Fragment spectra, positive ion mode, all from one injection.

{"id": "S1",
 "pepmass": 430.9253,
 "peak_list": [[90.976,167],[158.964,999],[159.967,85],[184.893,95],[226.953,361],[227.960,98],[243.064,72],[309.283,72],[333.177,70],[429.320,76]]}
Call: Reads as inorganic or metal-containing ion. (p = 0.80). Observed at 12.1 min.

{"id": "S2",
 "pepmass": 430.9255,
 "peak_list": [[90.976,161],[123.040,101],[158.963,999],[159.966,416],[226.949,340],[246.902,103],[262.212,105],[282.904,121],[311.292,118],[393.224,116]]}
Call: Reads as inorganic or metal-containing ion. (p = 0.80). Observed at 13.2 min.

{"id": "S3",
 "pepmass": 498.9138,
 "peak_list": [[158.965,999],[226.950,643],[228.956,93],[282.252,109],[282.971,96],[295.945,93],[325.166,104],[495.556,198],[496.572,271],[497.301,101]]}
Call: Reads as inorganic or metal-containing ion. This scan alone may not settle the call. (p = 0.75). Observed at 11.0 min.

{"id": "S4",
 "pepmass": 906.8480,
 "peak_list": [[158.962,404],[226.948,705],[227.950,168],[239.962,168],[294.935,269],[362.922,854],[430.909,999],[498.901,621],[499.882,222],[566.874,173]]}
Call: Best ion formula, uncertain: C57H112NO6+. Some main peaks are unassigned, so the spectrum may be mixed. Observed at 12.3 min.

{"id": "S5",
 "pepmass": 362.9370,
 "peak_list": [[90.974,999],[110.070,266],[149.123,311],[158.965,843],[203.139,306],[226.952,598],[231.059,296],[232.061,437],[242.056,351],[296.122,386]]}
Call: Reads as inorganic or metal-containing ion. This scan alone may not settle the call. (p = 0.71). Observed at 12.6 min.

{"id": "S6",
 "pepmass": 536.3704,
 "peak_list": [[104.106,999,"C5H14NO+"],[105.110,237],[123.040,80],[132.103,281,"C6H14NO2+"],[132.987,75],[166.093,92],[247.169,79,"C16H23O2+"],[319.205,78,"C16H32O4P+"],[383.178,79],[451.218,77]]}
Call: A weak lead: LPC 19:1, C27H54NO7P, [M+H]+. (p = 0.58). Observed at 5.9 min.

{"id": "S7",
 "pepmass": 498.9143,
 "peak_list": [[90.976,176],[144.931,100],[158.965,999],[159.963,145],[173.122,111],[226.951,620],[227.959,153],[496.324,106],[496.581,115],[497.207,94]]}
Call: Reads as inorganic or metal-containing ion. This scan alone may not settle the call. (p = 0.77). Observed at 12.1 min.

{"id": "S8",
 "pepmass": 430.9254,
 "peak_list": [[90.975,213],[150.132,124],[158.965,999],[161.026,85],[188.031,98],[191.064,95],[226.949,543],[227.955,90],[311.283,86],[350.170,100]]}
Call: Reads as inorganic or metal-containing ion. This scan alone may not settle the call. (p = 0.70). Observed at 11.6 min.

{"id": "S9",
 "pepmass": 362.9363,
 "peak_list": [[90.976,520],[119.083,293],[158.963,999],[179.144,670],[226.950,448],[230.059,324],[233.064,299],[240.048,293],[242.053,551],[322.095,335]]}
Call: Reads as inorganic or metal-containing ion. This scan alone may not settle the call. (p = 0.73). Observed at 10.4 min.

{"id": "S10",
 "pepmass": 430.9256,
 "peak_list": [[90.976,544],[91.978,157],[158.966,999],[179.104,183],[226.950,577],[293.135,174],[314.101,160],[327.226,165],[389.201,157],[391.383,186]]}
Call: Reads as inorganic or metal-containing ion. This scan alone may not settle the call. (p = 0.75). Observed at 9.9 min.

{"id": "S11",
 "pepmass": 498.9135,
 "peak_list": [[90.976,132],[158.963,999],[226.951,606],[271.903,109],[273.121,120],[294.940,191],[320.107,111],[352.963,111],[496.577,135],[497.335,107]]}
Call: Reads as inorganic or metal-containing ion. This scan alone may not settle the call. (p = 0.72). Observed at 10.2 min.

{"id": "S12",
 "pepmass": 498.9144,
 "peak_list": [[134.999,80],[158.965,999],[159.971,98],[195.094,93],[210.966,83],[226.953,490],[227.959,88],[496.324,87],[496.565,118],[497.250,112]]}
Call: Reads as inorganic or metal-containing ion. (p = 0.80). Observed at 12.6 min.

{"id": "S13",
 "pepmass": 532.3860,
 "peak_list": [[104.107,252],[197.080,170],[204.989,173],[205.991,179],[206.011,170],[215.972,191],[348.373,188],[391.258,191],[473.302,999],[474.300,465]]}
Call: Best ion formula, uncertain: C28H54NO8+. This spectrum alone may not be enough to confirm it. Observed at 7.0 min.

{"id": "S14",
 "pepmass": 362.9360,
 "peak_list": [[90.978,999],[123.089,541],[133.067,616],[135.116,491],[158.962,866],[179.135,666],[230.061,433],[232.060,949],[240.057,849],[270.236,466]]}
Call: Reads as inorganic or metal-containing ion. This scan alone may not settle the call. (p = 0.75). Observed at 11.5 min.

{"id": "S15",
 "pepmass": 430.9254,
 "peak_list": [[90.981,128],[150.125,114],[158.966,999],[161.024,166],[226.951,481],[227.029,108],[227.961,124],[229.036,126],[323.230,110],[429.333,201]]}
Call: Reads as inorganic or metal-containing ion. This scan alone may not settle the call. (p = 0.78). Observed at 12.6 min.

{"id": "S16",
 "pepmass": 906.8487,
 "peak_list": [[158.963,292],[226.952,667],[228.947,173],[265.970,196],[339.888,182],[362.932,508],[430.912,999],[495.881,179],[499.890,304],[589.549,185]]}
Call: Best ion formula, uncertain: C57H112NO6+. Some main peaks are unassigned, so the spectrum may be mixed. Observed at 10.6 min.

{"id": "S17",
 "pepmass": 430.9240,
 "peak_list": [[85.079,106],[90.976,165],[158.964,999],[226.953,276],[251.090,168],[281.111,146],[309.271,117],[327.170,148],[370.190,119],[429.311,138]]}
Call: Reads as inorganic or metal-containing ion. (p = 0.80). Observed at 10.4 min.

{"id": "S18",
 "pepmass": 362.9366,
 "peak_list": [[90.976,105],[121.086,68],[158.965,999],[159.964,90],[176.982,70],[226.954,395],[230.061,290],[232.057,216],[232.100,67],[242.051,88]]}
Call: Reads as inorganic or metal-containing ion. (p = 0.80). Observed at 13.1 min.

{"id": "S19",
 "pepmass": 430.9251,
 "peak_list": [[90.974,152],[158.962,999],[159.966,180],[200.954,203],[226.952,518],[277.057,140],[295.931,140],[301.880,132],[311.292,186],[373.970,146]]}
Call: Reads as inorganic or metal-containing ion. This scan alone may not settle the call. (p = 0.76). Observed at 11.0 min.

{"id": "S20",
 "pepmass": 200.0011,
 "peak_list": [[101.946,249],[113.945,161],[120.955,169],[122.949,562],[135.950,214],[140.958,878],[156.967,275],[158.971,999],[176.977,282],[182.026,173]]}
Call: Reads as inorganic or metal-containing ion. This scan alone may not settle the call. (p = 0.76). Observed at 13.8 min.

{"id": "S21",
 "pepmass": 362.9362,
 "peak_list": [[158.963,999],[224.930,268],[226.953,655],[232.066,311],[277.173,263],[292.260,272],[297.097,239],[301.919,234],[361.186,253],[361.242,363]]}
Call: Reads as inorganic or metal-containing ion. This scan alone may not settle the call. (p = 0.75). Observed at 9.3 min.

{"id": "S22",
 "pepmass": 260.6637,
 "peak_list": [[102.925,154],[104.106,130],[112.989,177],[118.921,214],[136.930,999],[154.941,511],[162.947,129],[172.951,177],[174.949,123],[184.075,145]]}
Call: Reads as inorganic or metal-containing ion. (p = 0.80). Observed at 6.3 min.

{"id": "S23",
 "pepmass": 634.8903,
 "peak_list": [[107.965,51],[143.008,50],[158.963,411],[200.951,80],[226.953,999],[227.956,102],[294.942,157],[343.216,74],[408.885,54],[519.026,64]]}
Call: Reads as inorganic or metal-containing ion. (p = 0.80). Observed at 11.2 min.

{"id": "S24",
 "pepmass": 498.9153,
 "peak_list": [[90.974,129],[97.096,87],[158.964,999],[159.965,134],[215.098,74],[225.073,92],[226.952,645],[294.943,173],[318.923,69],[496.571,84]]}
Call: Reads as inorganic or metal-containing ion. (p = 0.80). Observed at 11.5 min.

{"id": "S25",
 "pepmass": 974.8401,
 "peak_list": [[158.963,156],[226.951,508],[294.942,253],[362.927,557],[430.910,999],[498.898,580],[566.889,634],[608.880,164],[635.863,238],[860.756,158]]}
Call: Best ion formula, uncertain: C60H112NO8+. Some main peaks are unassigned, so the spectrum may be mixed. Observed at 12.8 min.

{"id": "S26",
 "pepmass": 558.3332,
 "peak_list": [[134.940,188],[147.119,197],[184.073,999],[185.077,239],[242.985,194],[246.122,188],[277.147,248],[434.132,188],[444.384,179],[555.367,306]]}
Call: Best ion formula, uncertain: C27H49N3O7P+. This scan alone may not settle the call. Observed at 5.1 min.

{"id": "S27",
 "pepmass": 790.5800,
 "peak_list": [[107.967,116],[184.072,999,"C5H15NO4P+"],[185.071,118],[200.949,126],[226.952,116],[226.957,192],[310.907,126],[337.874,141],[385.229,116],[387.154,126]]}
Call: A weak lead: PC O-38:7, C46H80NO7P, [M+H]+. This scan alone may not settle the call. (p = 0.53). Observed at 8.6 min.

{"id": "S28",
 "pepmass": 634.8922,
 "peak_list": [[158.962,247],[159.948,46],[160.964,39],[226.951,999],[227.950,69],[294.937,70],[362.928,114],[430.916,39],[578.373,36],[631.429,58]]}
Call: Reads as inorganic or metal-containing ion. (p = 0.80). Observed at 12.8 min.

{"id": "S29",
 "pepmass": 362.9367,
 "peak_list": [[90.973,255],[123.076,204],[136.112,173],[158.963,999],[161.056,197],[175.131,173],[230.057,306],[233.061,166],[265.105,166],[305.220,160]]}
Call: Reads as inorganic or metal-containing ion. This scan alone may not settle the call. (p = 0.76). Observed at 11.0 min.

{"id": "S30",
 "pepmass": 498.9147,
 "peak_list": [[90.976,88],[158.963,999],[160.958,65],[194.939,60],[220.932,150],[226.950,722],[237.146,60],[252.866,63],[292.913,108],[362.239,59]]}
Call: Reads as inorganic or metal-containing ion. This scan alone may not settle the call. (p = 0.77). Observed at 13.2 min.

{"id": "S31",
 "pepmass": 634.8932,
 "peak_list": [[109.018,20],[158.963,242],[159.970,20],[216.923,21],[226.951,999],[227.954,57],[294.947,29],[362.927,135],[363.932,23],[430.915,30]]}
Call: Reads as inorganic or metal-containing ion. (p = 0.80). Observed at 13.1 min.

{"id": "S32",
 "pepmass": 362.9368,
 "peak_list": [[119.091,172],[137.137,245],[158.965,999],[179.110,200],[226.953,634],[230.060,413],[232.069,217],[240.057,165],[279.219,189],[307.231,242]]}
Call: Reads as inorganic or metal-containing ion. This scan alone may not settle the call. (p = 0.71). Observed at 12.1 min.

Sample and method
Source: Acropora yongei
Acquired on: maXis
Material: coral tissue extract
Extract: 70% methanol
Method: C18 UPLC, positive ESI, maXis Q-TOF
Title: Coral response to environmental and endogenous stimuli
